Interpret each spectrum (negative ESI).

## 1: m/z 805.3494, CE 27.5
59.0138	100	C2H3O2-
71.0138	12	C3H3O2-
73.0294	9	C3H5O2-
101.0244	11	C4H5O3-
113.0244	5	C5H5O3-
161.0453	5	C6H9O5-
Ion formula probably C37H57O19-.

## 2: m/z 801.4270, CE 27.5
59.0137	100	C2H3O2-
61.9883	4
71.0138	8	C3H3O2-
96.9600	5
101.0243	5	C4H5O3-
191.0560	5	C7H11O6-
387.2020	6
Ion formula probably C40H65O16-.

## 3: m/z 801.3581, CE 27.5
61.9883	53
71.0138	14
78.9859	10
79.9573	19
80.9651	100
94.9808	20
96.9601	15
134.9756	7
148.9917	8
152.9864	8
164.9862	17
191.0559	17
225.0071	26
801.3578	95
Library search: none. No confident formula. Small ions: 71.0138 C3H3O2-.

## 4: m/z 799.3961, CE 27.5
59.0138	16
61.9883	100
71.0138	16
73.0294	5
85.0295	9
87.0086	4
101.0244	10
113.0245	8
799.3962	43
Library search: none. No confident formula. Small ions: 113.0245 C5H5O3-, 101.0244 C4H5O3-, 85.0295 C4H5O2-, 71.0138 C3H3O2-, 59.0138 C2H3O2-.

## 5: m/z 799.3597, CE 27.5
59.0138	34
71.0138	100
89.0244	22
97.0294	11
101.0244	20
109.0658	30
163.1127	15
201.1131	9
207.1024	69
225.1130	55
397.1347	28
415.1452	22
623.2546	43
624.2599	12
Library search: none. No confident formula. Small ions: 109.0658 C7H9O-, 101.0244 C4H5O3-, 97.0294 C5H5O2-, 89.0244 C3H5O3-, 71.0138 C3H3O2-, 59.0138 C2H3O2-. Possible markers: 89.0244 (lactate).

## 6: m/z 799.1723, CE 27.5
85.0295	15	C4H5O2-
93.0346	11	C6H5O-
191.0560	67	C7H11O6-
223.0398	21
239.0349	18
267.0296	43
416.0535	74	C23H12O8-•
417.0603	53
434.0621	9
563.1190	100	C29H23O12-
564.1229	17
581.1296	21	C29H25O13-
607.1086	21
799.1717	54	C37H35O20- precursor
Ion formula probably C37H35O20-.

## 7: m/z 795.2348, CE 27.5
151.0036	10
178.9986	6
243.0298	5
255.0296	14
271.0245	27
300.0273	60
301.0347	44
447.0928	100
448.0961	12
Ion formula probably C36H43O20-.

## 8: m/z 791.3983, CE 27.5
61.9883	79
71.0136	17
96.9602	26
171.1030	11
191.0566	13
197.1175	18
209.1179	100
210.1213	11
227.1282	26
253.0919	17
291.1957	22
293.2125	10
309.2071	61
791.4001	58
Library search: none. No confident formula. Small ions: 171.1030 C9H15O3-, 71.0136 C3H3O2-.

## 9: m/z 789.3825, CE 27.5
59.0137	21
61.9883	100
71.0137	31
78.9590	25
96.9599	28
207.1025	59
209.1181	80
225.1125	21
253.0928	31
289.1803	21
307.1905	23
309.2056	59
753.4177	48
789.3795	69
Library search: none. No confident formula. Small ions: 71.0137 C3H3O2-, 59.0137 C2H3O2-.

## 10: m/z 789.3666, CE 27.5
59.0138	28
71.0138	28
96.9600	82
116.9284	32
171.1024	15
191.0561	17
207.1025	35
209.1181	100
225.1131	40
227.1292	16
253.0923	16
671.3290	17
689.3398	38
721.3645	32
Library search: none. No confident formula. Small ions: 71.0138 C3H3O2-, 59.0138 C2H3O2-.

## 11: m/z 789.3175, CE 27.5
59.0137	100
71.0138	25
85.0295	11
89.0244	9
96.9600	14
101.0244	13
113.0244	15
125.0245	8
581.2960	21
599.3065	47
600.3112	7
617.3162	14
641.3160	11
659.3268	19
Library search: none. No confident formula. Small ions: 125.0245 C6H5O3-, 113.0244 C5H5O3-, 101.0244 C4H5O3-, 89.0244 C3H5O3-, 85.0295 C4H5O2-, 71.0138 C3H3O2-, 59.0137 C2H3O2-. Possible markers: 113.0244 (hexuronic acid or hexose fragment).

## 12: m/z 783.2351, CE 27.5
59.0138	17	C2H3O2-
227.0348	30	C13H7O4-
255.0297	41
256.0352	6
284.0324	54	C15H8O6-•
285.0395	17
447.0930	100	C21H19O11-
448.0959	11
Ion formula probably C35H43O20-.

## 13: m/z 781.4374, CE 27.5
59.0138	15	C2H3O2-
97.0295	6	C5H5O2-
99.0090	7	C4H3O3-
163.1128	8	C11H15O-
181.1233	18	C11H17O2-
207.1023	53	C12H15O3-
225.1129	100	C12H17O4-
226.1164	7
243.1228	10
277.2168	91
278.2200	11
461.2019	40
721.4164	31	C39H61O12-
722.4168	8
Ion formula probably C41H65O14-.

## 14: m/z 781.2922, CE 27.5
117.0346	6	C8H5O-
134.0373	83	C8H6O2-•
149.0607	6	C9H9O2-
160.0165	7
175.0399	9	C10H7O3-
193.0504	100	C10H9O4-
194.0538	5
737.3028	6	C36H49O16-
Ion formula probably C37H49O18-.

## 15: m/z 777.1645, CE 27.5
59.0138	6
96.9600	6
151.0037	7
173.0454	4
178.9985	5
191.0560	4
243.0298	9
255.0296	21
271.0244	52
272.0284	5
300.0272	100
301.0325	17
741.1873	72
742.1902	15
Tentatively Saluenin, CC1OC(OCC2OC(Oc3c(-c4ccc(O)c(O)c4)oc4cc(O)cc(O)c4c3=O)C(O)C(O)C2O)C(OC2OCC(O)C(O)C2O)C(O)C1O or a related isomer (C32H38O20, [M+Cl]-).

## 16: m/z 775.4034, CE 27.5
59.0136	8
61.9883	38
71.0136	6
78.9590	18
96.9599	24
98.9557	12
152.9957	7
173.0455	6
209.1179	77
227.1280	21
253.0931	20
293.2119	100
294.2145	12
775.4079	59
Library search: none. No confident formula. Small ions: 71.0136 C3H3O2-, 59.0136 C2H3O2-.

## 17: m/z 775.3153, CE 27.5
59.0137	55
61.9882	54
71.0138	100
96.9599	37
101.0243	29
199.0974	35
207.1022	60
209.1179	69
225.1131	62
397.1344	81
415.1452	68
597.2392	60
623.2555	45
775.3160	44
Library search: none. No confident formula. Small ions: 101.0243 C4H5O3-, 71.0138 C3H3O2-, 59.0137 C2H3O2-.

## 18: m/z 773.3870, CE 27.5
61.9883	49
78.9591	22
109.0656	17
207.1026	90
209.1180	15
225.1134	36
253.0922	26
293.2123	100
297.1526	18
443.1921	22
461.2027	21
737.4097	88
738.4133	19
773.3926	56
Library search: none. No confident formula.

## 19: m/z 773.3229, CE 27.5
59.0137	100	C2H3O2-
71.0138	52	C3H3O2-
73.0294	41	C3H5O2-
83.0138	12	C4H3O2-
85.0295	11	C4H5O2-
89.0244	20	C3H5O3-
101.0244	42	C4H5O3-
113.0244	33	C5H5O3-
119.0349	9	C4H7O4-
143.0347	7	C6H7O4-
161.0454	14	C6H9O5-
179.0558	6	C6H11O6-
583.3114	8
643.3344	8	C32H51O13-
C36H53O18-; most likely C35H52O16 as [M+HCOO]-. No structure assigned. Likely class: Steroids and steroid derivatives.

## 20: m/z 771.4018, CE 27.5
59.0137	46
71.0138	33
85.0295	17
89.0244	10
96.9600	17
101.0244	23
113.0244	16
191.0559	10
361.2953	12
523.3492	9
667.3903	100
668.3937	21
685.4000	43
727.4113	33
C35H63O18-; most likely C35H64O18 as [M-H]-. No structure assigned.

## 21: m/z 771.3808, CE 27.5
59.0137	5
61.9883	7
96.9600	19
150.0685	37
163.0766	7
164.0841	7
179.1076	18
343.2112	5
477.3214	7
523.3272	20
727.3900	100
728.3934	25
Ion formula probably C38H59O16-.

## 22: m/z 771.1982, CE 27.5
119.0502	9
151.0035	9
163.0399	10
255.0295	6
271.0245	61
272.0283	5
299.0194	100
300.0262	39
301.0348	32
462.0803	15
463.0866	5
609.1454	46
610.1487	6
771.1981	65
The ion is C33H39O21-.

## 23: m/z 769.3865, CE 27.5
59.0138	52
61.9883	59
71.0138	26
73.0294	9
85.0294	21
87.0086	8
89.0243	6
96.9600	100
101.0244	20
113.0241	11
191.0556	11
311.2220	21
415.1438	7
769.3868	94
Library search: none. No confident formula. Small ions: 113.0241 C5H5O3-, 101.0244 C4H5O3-, 89.0243 C3H5O3-, 87.0086 C3H3O3-, 85.0294 C4H5O2-, 73.0294 C3H5O2-, 71.0138 C3H3O2-, 59.0138 C2H3O2-.

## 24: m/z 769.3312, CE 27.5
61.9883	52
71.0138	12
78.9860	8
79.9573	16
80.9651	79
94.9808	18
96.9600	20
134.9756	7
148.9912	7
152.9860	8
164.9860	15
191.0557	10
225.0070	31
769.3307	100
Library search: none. No confident formula. Small ions: 71.0138 C3H3O2-.

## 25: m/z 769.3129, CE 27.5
59.0138	100	C2H3O2-
71.0138	21	C3H3O2-
73.0294	12	C3H5O2-
85.0295	6	C4H5O2-
89.0244	12	C3H5O3-
101.0244	21	C4H5O3-
113.0243	10	C5H5O3-
119.0348	6	C4H7O4-
187.1338	7	C10H19O3-
191.0560	17	C7H11O6-
331.1758	18
349.1862	19
391.1970	52	C18H31O9-
392.2017	6
Ion formula probably C33H53O20-.

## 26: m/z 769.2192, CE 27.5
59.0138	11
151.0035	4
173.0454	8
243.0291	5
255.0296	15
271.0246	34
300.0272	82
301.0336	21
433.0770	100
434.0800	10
C34H41O20-; most likely C34H42O20 as [M-H]-. No structure assigned.

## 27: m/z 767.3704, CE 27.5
59.0137	17	C2H3O2-
61.9883	100
71.0138	15	C3H3O2-
89.0244	10	C3H5O3-
96.9599	5
101.0244	9	C4H5O3-
111.0816	7	C7H11O-
113.0243	5	C5H5O3-
197.1182	39	C11H17O3-
291.1961	7
309.2069	75	C18H29O4-
310.2103	7
397.1346	22
415.1453	29
Ion formula probably C35H59O18-.

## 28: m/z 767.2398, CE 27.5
59.0138	14	C2H3O2-
136.0165	51	C7H4O3-•
151.0400	83	C8H7O3-
152.0437	4
342.1107	4
357.1339	100
358.1375	11
C35H43O19-; most likely C35H44O19 as [M-H]-. No structure assigned. Likely class: Lignan glycosides.

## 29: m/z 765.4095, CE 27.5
71.0138	8	C3H3O2-
78.9859	7	CH3O2S-
79.9573	13
80.9651	75	HO3S-
94.9808	16	CH3O3S-
106.9808	4	C2H3O3S-
134.9758	5	C3H3O4S-
148.9914	7	C4H5O4S-
152.9863	6	C3H5O5S-
164.9861	14	C4H5O5S-
206.9967	4	C6H7O6S-
225.0072	24	C6H9O7S-
509.1707	4	C21H33O12S-
765.4089	100	C37H65O14S- precursor
Ion formula probably C37H65O14S-.

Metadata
Organism listed for the study: Calystegia hederacea
Mass spectrometer: Q Exactive
Dataset: Reference metabolome of Calystegia hederacea, several tissues, redundant spectra removed
